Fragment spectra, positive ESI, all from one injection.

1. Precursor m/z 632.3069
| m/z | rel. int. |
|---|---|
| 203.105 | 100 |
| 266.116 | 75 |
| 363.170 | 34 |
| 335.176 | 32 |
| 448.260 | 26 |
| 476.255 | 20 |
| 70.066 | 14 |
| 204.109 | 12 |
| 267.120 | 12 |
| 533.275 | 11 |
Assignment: Low-mass fragments fit 70.066 C4H8N+. It comes off at 3.0 min.

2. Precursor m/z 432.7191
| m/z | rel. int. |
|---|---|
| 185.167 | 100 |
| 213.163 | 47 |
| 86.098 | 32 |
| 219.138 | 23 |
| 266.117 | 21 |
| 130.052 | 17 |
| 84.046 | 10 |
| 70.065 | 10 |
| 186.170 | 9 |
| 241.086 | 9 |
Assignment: Low-mass fragments fit 86.098 C5H12N+, 84.046 C4H6NO+, 70.065 C4H8N+. It comes off at 3.0 min.

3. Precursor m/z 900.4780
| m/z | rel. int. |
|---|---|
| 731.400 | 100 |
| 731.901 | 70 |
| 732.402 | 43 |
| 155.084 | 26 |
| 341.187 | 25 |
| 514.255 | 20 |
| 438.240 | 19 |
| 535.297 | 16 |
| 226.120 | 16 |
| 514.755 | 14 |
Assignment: Unassigned. It comes off at 3.2 min.

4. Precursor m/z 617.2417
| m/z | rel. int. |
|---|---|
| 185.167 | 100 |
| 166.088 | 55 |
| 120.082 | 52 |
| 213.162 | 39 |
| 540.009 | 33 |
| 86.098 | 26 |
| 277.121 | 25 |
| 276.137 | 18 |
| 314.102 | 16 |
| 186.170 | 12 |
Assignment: Low-mass fragments fit 120.082 C8H10N+, 86.098 C5H12N+. It comes off at 3.1 min.

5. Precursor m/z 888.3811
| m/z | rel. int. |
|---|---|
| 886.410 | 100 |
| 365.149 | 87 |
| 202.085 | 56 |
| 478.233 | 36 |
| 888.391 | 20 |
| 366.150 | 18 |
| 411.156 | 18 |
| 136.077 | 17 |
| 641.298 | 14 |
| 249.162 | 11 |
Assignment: C39H54N9O15+; most likely C39H53N9O15 as [M+H]+. No structure assigned. This scan alone may not settle the call. (p = 0.72). It comes off at 3.0 min.
Candidates for C39H53N9O15 [M+H]+, with the chance of each: CC(C)CC(NC(=O)C(Cc1ccc(O)cc1)NC(=O)C(CC(N)=O)NC(=O)C(N)CO)C(=O)NC(Cc1ccc(O)cc1)C(=O)NC(CC(=O)O)C(=O)NC(CC(N)=O)C(=O)O (in silico), p=0.10; not listed, p=0.90
Fragment ions: 249.162 C14H21N2O2+

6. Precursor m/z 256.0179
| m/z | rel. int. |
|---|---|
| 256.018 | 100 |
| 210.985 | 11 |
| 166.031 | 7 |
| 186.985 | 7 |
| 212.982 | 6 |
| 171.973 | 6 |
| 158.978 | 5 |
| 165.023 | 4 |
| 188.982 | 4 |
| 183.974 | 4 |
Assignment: Unknown. It comes off at 3.1 min.

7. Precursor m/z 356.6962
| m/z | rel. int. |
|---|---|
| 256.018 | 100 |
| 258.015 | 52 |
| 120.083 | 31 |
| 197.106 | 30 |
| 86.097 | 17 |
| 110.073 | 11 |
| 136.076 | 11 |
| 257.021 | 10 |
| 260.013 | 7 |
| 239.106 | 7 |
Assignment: Low-mass fragments fit 86.097 C5H12N+. It comes off at 3.1 min.

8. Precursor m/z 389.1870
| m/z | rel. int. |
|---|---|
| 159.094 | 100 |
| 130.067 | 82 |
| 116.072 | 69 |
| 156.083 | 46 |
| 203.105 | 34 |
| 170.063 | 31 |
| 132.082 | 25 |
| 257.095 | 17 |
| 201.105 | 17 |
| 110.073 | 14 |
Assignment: Low-mass fragments fit 132.082 C9H10N+. It comes off at 2.9 min.

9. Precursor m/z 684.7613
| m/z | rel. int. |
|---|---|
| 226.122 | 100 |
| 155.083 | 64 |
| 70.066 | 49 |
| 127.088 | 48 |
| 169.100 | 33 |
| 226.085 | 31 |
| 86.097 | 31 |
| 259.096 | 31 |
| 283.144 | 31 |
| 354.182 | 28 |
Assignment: Low-mass fragments fit 127.088 C6H11N2O+, 86.097 C5H12N+, 70.066 C4H8N+. It comes off at 3.0 min.

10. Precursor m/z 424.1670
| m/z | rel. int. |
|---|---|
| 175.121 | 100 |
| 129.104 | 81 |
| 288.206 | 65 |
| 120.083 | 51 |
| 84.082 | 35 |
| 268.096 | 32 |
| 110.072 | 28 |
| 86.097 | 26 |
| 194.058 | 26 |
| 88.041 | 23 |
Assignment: Low-mass fragments fit 86.097 C5H12N+, 84.082 C5H10N+. It comes off at 3.1 min.

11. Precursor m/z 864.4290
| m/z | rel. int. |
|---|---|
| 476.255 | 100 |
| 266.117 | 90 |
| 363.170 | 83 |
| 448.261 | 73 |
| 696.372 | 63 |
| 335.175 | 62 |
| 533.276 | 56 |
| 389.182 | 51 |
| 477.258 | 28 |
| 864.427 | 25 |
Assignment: Not annotated. It comes off at 3.0 min.

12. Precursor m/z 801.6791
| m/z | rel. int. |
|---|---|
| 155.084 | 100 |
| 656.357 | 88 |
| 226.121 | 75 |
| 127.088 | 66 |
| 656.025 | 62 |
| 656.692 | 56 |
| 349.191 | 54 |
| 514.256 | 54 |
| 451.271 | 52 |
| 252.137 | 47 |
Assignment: Low-mass fragments fit 127.088 C6H11N2O+. It comes off at 3.0 min.

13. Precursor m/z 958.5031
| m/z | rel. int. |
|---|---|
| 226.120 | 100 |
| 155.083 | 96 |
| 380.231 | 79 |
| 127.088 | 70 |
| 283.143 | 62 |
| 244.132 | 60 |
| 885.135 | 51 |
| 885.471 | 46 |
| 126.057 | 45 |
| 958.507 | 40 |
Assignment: Low-mass fragments fit 127.088 C6H11N2O+, 126.057 C6H8NO2+. It comes off at 2.9 min.

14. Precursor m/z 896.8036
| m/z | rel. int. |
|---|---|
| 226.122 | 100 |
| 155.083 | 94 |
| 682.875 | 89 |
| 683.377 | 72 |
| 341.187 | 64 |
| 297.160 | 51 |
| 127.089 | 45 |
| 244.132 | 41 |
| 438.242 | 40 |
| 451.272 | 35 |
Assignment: No annotation. It comes off at 3.0 min.

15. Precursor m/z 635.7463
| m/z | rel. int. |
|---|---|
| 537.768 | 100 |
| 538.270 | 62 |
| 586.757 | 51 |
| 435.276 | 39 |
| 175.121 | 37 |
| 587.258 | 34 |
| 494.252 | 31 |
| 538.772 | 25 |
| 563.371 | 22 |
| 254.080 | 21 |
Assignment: Neutral losses: H3PO4 to 537.768. It comes off at 3.1 min.

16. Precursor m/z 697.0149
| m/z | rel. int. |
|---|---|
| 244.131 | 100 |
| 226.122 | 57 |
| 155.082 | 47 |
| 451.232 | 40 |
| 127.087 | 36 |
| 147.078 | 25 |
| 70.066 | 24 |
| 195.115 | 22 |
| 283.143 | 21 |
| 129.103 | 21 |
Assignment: Low-mass fragments fit 70.066 C4H8N+. It comes off at 2.8 min.

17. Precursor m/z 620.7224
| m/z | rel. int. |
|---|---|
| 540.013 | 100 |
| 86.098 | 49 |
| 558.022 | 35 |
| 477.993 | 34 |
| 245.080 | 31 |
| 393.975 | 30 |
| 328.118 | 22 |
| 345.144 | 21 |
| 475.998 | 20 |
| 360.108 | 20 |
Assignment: Reads as inorganic or metal-containing ion. This scan alone may not settle the call. (p = 0.76). It comes off at 3.0 min.

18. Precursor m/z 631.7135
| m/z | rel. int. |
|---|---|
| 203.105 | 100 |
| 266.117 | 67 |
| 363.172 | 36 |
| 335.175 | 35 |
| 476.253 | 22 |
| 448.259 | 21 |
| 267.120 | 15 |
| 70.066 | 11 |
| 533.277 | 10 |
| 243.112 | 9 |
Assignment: Low-mass fragments fit 70.066 C4H8N+. It comes off at 3.0 min.

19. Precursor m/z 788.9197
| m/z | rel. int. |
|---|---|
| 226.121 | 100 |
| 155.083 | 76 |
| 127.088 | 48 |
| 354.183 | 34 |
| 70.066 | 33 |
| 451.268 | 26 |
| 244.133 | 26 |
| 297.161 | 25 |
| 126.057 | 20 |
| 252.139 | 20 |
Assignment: Low-mass fragments fit 70.066 C4H8N+. It comes off at 3.0 min.

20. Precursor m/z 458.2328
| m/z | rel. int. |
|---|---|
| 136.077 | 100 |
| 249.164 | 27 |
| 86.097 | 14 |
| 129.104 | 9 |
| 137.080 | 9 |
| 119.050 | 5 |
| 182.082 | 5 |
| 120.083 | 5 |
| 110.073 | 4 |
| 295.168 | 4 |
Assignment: Best ion formula, uncertain: C24H32N3O6+. This scan alone may not settle the call. Much of the strong signal is not assigned to this ion. It comes off at 3.1 min.

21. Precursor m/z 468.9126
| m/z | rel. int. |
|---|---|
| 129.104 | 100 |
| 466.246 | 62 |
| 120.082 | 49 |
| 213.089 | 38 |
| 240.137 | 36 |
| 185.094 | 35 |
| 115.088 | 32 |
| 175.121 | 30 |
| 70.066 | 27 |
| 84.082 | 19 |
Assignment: Low-mass fragments fit 120.082 C8H10N+, 115.088 C5H11N2O+, 70.066 C4H8N+. It comes off at 3.2 min.

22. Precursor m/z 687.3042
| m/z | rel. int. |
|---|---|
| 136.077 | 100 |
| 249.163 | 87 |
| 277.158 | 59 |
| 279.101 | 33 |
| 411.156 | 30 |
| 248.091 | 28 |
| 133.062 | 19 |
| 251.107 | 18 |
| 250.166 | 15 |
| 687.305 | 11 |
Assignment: C32H43N6O11+; most likely C32H42N6O11 as [M+H]+. No structure assigned. This scan alone may not settle the call. (p = 0.73). It comes off at 2.9 min.
Candidates for C32H42N6O11 [M+H]+, with the chance of each: CC(C)CC(NC(=O)C(N)Cc1ccc(O)cc1)C(=O)NC(Cc1ccc(O)cc1)C(=O)NC(CC(=O)O)C(=O)NC(CC(N)=O)C(=O)O, p=0.30; CCC(C)C(NC(=O)C(N)Cc1ccc(O)cc1)C(=O)NC(Cc1ccc(O)cc1)C(=O)NC(CC(=O)O)C(=O)NC(CC(N)=O)C(=O)O (in silico), p=0.03; not listed, p=0.67
Fragment ions: 133.062 C4H9N2O3+; 249.163 C19H21+; 411.156 C22H23N2O6+; 687.305 C32H43N6O11+ (precursor)

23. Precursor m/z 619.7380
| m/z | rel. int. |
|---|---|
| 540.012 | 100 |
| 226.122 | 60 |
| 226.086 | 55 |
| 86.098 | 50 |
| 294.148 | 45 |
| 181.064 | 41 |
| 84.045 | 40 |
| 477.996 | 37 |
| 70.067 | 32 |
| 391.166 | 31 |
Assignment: Low-mass fragments fit 86.098 C5H12N+, 84.045 C4H6NO+, 70.067 C4H8N+. It comes off at 2.9 min.

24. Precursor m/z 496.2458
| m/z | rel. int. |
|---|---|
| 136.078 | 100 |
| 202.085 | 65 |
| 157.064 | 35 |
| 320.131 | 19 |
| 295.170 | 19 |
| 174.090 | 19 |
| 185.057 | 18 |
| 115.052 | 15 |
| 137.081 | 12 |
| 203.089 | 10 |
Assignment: C22H34N5O8+; most likely C22H33N5O8 as [M+H]+. No structure assigned. Likely class: Polypeptides. (p = 0.98). It comes off at 2.9 min.
Candidates for C22H33N5O8 [M+H]+, with the chance of each: CCC(C)C(NC(=O)C(Cc1ccc(O)cc1)NC(=O)C(CC(N)=O)NC(=O)C(N)CO)C(=O)O (in silico), p=0.07; CC(C)CC(NC(=O)C(Cc1ccc(O)cc1)NC(=O)C(CC(N)=O)NC(=O)C(N)CO)C(=O)O (in silico), p=0.06; not listed, p=0.87
Fragment ions: 157.064 C9H7N3+•; 185.057 C7H9N2O4+; 320.131 C20H18NO3+

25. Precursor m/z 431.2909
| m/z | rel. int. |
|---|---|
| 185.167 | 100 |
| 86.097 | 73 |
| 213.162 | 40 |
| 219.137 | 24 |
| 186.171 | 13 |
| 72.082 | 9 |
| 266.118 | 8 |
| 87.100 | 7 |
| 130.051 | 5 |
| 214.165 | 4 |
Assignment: Low-mass fragments fit 86.097 C5H12N+, 72.082 C4H10N+. It comes off at 3.0 min.

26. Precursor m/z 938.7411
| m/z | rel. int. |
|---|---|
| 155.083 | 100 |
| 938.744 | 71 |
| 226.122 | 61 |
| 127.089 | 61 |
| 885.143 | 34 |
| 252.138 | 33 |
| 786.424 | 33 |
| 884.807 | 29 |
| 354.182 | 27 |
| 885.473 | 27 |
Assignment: No annotation. It comes off at 2.9 min.

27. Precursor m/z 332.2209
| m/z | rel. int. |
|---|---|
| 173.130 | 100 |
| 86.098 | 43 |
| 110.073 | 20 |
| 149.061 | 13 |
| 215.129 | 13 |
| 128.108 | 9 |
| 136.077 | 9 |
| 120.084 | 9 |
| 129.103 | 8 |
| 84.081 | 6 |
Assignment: Tentatively Ser-Ile-Leu, CCC(C)C(NC(=O)C(N)CO)C(=O)NC(CC(C)C)C(=O)O or a related isomer (C15H29N3O5, [M+H]+). Likely class: Carboxylic acids and derivatives. (p = 0.51). It comes off at 3.1 min.
Candidates for C15H29N3O5 [M+H]+, with the chance of each: Ser-Ile-Ile, CCC(C)C(NC(=O)C(NC(=O)C(N)CO)C(C)CC)C(=O)O, p=0.16; Ser-Ile-Leu, CCC(C)C(NC(=O)C(N)CO)C(=O)NC(CC(C)C)C(=O)O, p=0.10; Ser-Leu-Leu, CC(C)CC(NC(=O)C(CC(C)C)NC(=O)C(N)CO)C(=O)O, p=0.04; Ser-Leu-Ile, CCC(C)C(NC(=O)C(CC(C)C)NC(=O)C(N)CO)C(=O)O, p=0.04; not listed, p=0.66
Fragment ions: 84.081 C5H10N+; 86.098 C5H12N+; 128.108 C7H14NO+; 136.077 C8H10NO+; 173.130 C8H17N2O2+; 215.129 C11H19O4+

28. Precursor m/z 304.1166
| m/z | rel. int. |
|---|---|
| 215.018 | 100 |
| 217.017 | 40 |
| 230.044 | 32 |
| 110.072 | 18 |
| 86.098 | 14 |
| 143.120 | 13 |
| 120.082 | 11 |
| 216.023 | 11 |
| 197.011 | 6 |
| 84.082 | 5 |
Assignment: Low-mass fragments fit 143.120 C7H15N2O+, 120.082 C8H10N+, 84.082 C5H10N+. It comes off at 3.1 min.

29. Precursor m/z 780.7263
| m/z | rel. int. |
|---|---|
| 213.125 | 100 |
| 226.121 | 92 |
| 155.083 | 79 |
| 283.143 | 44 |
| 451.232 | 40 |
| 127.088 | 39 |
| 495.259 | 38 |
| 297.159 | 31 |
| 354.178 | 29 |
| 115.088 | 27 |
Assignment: Low-mass fragments fit 127.088 C6H11N2O+, 115.088 C5H11N2O+. It comes off at 3.1 min.

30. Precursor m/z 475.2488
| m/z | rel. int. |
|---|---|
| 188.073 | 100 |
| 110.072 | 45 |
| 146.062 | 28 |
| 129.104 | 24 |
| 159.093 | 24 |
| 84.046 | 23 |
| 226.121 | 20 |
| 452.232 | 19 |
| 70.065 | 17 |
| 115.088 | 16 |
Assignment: Low-mass fragments fit 84.046 C4H6NO+, 70.065 C4H8N+. It comes off at 3.2 min.

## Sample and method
Species: Homo sapiens
MS platform: maXis
Time: time point 5
Method: Vials
Extract: methanol
Material: saliva
Project: SEED - Saliva Metabolomics
